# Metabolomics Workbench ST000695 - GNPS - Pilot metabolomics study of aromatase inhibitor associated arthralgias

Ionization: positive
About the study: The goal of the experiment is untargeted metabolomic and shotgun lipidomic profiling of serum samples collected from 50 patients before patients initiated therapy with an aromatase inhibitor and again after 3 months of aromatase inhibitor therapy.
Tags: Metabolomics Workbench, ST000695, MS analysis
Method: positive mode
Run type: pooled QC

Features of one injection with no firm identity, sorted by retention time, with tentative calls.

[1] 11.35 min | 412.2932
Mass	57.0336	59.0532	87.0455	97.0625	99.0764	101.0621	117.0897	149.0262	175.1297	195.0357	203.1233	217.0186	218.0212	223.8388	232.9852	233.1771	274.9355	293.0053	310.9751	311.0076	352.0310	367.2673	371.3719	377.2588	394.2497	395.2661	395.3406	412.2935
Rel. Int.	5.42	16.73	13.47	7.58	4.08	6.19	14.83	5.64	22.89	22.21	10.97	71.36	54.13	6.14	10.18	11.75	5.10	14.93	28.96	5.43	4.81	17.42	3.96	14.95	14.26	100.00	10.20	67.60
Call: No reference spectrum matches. No confident formula. Losses from the precursor: NH3 to 395.2661, H2O + NH3 to 377.2588. Fragments with one fitting formula: 57.0336 C3H5O+.

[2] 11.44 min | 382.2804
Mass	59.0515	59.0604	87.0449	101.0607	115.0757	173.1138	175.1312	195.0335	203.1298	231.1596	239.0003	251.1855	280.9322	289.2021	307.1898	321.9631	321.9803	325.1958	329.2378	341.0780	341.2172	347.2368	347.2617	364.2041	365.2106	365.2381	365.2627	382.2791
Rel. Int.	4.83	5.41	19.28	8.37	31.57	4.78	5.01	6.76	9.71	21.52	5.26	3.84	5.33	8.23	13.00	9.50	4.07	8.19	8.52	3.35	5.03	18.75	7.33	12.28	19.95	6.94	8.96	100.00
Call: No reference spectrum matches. No confident formula. Fragments with one fitting formula: 101.0607 C5H9O2+, 87.0449 C4H7O2+, 59.0604 C2H7N2+.

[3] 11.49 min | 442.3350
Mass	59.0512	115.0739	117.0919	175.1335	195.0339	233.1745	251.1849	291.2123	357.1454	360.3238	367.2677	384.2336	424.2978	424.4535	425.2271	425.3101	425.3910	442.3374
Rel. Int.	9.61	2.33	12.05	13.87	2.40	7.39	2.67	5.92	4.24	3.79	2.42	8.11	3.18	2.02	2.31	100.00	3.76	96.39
assignment	-	-	C6H13O2+	C9H19O3+	-	C12H25O4+	-	-	-	-	-	-	-	-	-	C21H45O8+ loss of NH3	-	precursor
Call: [M+NH4]+ of C21H44O8; probably PPG (7), CC(O)COC(C)COC(C)COC(C)COC(C)COC(C)COC(C)CO or a near isomer. Class: Organooxygen compounds. Confidence 0.75.
Possible structures for C21H44O8 [M+NH4]+ (probability): PPG (7), CC(O)COC(C)COC(C)COC(C)COC(C)COC(C)COC(C)CO: 0.20; CC(O)COCC(C)OCC(C)OCC(C)OCC(C)OCC(C)OCC(C)O: 0.07; OCCCOCCCOCCCOCCCOCCCOCCCOCCCO: 0.06; something else: 0.67

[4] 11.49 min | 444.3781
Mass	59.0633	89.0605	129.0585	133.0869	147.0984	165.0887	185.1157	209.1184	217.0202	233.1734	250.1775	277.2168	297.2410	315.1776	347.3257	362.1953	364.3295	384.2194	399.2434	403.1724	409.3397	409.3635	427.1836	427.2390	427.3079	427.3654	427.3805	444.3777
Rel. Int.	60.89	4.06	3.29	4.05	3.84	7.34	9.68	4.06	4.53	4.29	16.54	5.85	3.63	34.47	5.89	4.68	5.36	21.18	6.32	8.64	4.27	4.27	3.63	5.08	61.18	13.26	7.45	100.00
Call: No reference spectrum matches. No confident formula. Fragments with one fitting formula: 133.0869 C6H13O3+, 89.0605 C4H9O2+.

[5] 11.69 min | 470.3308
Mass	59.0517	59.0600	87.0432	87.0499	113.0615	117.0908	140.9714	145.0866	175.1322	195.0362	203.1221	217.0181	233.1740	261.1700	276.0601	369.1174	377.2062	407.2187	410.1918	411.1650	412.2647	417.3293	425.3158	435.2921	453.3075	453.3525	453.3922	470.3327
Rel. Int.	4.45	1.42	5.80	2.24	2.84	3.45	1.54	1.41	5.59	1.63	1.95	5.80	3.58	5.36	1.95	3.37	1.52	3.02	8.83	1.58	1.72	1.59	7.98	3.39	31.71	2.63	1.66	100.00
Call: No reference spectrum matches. No confident formula. Losses from the precursor: NH3 to 453.3075. Fragments with one fitting formula: 87.0432 C4H7O2+.

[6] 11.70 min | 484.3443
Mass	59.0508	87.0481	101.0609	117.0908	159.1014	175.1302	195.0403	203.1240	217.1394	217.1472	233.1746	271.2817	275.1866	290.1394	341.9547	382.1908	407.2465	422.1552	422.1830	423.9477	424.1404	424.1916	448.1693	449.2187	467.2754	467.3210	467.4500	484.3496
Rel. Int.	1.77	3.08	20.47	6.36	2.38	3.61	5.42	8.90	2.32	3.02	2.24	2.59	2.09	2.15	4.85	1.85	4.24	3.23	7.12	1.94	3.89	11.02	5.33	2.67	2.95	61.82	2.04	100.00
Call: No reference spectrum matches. No confident formula. Losses from the precursor: NH3 to 467.3210. Fragments with one fitting formula: 101.0609 C5H9O2+.

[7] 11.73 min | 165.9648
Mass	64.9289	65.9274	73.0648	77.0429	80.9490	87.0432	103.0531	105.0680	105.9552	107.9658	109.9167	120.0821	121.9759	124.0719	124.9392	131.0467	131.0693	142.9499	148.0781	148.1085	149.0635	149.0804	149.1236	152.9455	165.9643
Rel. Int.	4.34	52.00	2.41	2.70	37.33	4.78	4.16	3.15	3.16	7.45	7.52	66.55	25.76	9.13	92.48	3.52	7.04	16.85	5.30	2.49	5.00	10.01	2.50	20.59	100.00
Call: Reads as inorganic or metal-containing ion. Confidence 0.80.

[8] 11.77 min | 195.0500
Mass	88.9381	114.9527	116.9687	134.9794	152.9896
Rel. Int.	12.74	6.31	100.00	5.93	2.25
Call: Reads as inorganic or metal-containing ion. Confidence 0.80.

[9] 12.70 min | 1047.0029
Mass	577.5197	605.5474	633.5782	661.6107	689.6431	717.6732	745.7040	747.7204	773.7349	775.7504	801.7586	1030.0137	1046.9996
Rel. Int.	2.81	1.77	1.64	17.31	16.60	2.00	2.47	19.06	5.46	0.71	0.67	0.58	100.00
assignment	C37H69O4+	C39H73O4+	C41H77O4+	C43H81O4+	C45H85O4+	C47H89O4+	C49H93O4+	C49H95O4+	C51H97O4+	-	-	-	precursor
Call: Likely formula C67H128O6 ([M+NH4]+, ion C67H132NO6+). Confidence 0.76.

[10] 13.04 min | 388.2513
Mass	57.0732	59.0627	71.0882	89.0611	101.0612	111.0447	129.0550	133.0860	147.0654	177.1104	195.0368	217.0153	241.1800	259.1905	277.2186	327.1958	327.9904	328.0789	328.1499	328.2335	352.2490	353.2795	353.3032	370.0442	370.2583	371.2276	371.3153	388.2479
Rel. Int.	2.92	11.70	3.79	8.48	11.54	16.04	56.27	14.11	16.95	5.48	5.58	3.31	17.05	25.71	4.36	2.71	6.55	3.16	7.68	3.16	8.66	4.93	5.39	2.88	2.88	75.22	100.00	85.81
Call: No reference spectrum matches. No confident formula. Losses from the precursor: NH3 to 371.2276. Fragments with one fitting formula: 111.0447 C6H7O2+.

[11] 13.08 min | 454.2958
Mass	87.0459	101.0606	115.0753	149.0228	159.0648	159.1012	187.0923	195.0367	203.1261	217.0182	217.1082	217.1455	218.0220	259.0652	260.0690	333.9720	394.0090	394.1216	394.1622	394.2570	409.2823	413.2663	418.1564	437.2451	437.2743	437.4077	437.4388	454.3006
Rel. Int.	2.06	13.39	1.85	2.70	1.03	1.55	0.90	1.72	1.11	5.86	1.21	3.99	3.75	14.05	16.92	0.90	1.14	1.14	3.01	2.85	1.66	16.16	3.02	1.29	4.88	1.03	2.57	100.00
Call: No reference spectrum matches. No confident formula. Fragments with one fitting formula: 101.0606 C5H9O2+.

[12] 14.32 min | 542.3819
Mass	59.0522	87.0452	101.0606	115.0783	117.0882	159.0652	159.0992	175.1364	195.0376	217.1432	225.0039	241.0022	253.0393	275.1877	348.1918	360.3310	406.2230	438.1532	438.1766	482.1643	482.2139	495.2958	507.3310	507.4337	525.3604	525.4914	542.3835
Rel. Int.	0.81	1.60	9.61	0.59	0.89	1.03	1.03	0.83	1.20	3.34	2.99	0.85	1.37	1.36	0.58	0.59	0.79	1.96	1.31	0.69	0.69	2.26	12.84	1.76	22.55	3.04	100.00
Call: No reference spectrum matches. No confident formula. Fragments with one fitting formula: 101.0606 C5H9O2+, 87.0452 C4H7O2+.

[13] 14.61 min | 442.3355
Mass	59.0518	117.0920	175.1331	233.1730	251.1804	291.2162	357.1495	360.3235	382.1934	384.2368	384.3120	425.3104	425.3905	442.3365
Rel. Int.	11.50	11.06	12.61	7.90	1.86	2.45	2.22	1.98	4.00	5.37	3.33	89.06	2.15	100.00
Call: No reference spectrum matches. No confident formula. Losses from the precursor: NH3 to 425.3104. Fragments with one fitting formula: 117.0920 C6H13O2+.

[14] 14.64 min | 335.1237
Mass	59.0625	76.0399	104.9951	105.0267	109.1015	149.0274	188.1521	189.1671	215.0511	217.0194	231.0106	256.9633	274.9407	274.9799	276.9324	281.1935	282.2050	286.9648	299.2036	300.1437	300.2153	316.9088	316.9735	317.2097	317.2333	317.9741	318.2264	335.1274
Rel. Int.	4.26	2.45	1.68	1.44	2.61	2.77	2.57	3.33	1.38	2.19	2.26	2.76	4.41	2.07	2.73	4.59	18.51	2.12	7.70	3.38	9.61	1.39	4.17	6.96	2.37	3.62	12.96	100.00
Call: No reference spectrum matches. No confident formula. Fragments with one fitting formula: 109.1015 C8H13+, 76.0399 C2H6NO2+.

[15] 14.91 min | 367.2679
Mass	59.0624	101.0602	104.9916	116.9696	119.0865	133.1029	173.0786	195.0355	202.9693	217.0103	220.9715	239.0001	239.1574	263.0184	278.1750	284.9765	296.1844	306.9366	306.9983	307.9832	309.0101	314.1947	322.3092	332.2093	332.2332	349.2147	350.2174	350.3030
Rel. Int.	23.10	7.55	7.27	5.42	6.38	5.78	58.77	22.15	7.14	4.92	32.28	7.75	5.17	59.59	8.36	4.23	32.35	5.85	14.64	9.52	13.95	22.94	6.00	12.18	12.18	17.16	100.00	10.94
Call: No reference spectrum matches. No confident formula. Losses from the precursor: H2O + NH3 to 332.2332. Fragments with one fitting formula: 119.0865 C9H11+.

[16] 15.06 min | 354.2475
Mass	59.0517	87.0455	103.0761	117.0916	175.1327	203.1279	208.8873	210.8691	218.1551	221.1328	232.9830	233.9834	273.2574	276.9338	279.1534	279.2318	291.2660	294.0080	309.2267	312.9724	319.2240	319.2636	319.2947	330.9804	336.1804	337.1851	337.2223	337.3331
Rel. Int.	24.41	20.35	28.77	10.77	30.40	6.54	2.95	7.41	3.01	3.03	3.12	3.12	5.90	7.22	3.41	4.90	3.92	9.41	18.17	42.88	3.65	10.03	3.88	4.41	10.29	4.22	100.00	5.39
assignment	-	-	C5H11O2+	C6H13O2+	C9H19O3+ loss of C7H17NO4	-	-	-	-	-	-	-	-	-	-	-	-	-	C15H33O6+ loss of CH3NO	-	-	-	-	-	-	-	C16H33O7+ loss of NH3	-
Call: Tentative composition C16H36NO7+. This spectrum alone may not be enough to confirm it. Confidence 0.59.

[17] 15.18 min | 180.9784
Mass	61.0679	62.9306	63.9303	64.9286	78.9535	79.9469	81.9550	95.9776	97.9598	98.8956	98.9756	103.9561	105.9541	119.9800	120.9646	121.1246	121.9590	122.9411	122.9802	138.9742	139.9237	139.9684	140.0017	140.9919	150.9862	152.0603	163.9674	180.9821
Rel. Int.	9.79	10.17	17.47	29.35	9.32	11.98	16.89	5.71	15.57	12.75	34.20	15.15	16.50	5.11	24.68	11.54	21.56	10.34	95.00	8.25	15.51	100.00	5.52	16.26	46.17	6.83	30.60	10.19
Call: Reads as inorganic or metal-containing ion. Confidence 0.80.

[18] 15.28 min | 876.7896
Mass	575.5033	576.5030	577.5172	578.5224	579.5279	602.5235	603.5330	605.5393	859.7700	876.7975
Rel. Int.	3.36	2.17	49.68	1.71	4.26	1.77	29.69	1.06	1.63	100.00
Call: Tentative composition C55H104NO6+.

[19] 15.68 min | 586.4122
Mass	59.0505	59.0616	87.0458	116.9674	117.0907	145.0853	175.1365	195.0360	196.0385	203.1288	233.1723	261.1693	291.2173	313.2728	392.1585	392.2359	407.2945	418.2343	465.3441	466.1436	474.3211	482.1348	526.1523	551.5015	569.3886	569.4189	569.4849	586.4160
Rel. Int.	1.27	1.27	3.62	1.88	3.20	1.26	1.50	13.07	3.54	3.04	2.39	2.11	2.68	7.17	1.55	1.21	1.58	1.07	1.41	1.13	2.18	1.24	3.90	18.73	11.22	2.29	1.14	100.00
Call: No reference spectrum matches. No confident formula. Losses from the precursor: NH3 to 569.3886. Fragments with one fitting formula: 59.0616 C2H7N2+.
